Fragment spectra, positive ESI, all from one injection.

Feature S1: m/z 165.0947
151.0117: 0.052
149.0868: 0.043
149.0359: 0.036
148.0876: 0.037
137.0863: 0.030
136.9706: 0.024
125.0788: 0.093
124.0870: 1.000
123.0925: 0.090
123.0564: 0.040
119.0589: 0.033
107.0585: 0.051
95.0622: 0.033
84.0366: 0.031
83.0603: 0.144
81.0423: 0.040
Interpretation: No formula scored well. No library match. RT 574 s.

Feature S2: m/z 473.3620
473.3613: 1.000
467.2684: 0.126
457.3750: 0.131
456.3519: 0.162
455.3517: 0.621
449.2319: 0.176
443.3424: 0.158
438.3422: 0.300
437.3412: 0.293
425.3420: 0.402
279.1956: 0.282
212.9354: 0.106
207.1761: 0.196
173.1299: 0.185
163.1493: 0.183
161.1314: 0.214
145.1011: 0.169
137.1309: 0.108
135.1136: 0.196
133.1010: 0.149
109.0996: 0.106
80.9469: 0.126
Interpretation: Composition C30H49O4+; not identified further. RT 281 s.

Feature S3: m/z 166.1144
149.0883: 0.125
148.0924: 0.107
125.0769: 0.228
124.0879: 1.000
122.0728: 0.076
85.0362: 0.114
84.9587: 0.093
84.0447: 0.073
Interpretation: Precursor loses NH3 to 149.0883. No formula scored well. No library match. RT 434 s.

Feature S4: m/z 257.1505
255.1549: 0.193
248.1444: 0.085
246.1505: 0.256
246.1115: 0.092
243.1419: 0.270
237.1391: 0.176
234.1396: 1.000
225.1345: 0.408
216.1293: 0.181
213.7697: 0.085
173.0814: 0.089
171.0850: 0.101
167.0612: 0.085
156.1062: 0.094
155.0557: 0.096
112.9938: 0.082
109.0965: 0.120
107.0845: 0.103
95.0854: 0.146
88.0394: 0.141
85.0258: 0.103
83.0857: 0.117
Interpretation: By mass alone: 95.0854 C7H11+, 88.0394 C3H6NO2+, 83.0857 C6H11+. No formula scored well. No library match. RT 314 s.

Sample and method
Organism or sample type: Homo sapiens
Mass spectrometer: impact
Time: day 24
Method: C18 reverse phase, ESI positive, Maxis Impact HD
Material: feces
Extract: ethanol-water (9:1)
Clinical group: healthy
Study: Malawi Legume Study
Keywords: Stool, metabolomics
